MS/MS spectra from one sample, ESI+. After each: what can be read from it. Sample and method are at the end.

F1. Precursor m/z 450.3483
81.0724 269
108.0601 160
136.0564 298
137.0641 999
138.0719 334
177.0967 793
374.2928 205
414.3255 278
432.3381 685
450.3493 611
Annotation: Losses from the precursor: H2O to 432.3381, 2 H2O to 414.3255. It comes off at 7.7 min.

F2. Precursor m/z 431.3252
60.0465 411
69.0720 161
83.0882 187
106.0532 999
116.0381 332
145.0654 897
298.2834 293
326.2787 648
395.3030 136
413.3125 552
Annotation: Losses from the precursor: H2O to 413.3125, 2 H2O to 395.3030. It comes off at 7.7 min.

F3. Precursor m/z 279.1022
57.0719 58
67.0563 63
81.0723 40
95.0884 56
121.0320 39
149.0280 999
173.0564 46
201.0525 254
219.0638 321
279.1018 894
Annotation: Ion formula probably C10H19N2O5S+. The call may need more than this one scan. (p = 0.54). It comes off at 7.9 min.
Ranked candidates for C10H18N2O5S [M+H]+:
- gamma-Glutamylmethionine, CSCCC(NC(=O)CCC(N)C(=O)O)C(=O)O 0.26
- other 0.74
Fragment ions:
- m/z 149.0280 C5H9O3S+
- m/z 173.0564 C6H9N2O4+
- m/z 201.0525 C7H9N2O5+ (C3H10S lost)
- m/z 279.1018 precursor

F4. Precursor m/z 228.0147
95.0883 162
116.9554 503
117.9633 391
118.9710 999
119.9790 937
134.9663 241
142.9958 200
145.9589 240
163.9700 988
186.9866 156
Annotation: Reads as inorganic or metal-containing ion. (p = 0.80). It comes off at 8.0 min.

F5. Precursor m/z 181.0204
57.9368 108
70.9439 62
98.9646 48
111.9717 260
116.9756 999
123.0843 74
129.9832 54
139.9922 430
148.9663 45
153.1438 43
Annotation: Reads as inorganic or metal-containing ion. (p = 0.80). It comes off at 8.1 min.

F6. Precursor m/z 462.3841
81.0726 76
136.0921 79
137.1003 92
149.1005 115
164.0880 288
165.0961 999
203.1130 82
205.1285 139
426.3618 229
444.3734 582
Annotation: Losses from the precursor: H2O to 444.3734, 2 H2O to 426.3618. It comes off at 8.1 min.

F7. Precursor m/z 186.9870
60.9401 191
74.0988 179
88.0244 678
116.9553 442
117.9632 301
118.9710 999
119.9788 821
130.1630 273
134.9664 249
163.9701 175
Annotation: Reads as inorganic or metal-containing ion. (p = 0.80). It comes off at 8.1 min.

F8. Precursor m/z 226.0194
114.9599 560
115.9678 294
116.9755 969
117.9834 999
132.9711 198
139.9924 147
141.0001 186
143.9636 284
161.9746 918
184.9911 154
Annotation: Reads as inorganic or metal-containing ion. (p = 0.80). It comes off at 8.1 min.

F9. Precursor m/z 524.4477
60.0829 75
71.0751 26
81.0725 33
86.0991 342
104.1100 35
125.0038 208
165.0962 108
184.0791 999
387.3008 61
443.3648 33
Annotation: Ion formula probably C33H59NNaO2+. Another ion of the same compound would help confirm this. Much of the strong signal is not assigned to this ion. It comes off at 8.2 min.

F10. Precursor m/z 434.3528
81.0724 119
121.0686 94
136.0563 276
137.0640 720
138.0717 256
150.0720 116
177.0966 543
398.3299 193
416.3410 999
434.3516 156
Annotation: Losses from the precursor: H2O to 416.3410, 2 H2O to 398.3299. It comes off at 8.2 min.

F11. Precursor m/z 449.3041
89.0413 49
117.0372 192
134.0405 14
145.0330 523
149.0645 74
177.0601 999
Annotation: Ion formula probably C23H46O6P+. Another ion of the same compound would help confirm this. Much of the strong signal is not assigned to this ion. It comes off at 8.2 min.

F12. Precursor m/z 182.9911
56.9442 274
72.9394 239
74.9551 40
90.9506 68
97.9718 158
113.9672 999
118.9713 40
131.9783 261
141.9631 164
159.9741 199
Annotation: Reads as inorganic or metal-containing ion. (p = 0.80). It comes off at 8.3 min.

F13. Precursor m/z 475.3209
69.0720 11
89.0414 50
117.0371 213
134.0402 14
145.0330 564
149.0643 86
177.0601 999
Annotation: Ion formula probably C25H48O6P+. Another ion of the same compound would help confirm this. Much of the strong signal is not assigned to this ion. It comes off at 8.4 min.

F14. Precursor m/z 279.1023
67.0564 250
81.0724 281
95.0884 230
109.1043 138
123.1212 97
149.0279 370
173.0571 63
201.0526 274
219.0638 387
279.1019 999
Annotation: Ion formula probably C18H15O3+. A better scan would help confirm this. Much of the strong signal is not assigned to this ion. It comes off at 8.5 min.

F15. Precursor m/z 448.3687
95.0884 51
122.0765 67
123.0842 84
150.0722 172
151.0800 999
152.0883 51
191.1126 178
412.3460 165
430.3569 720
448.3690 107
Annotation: Losses from the precursor: H2O to 430.3569, 2 H2O to 412.3460. It comes off at 8.5 min.

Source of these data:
Source: Mus musculus
Acquired on: Q Exactive
Title: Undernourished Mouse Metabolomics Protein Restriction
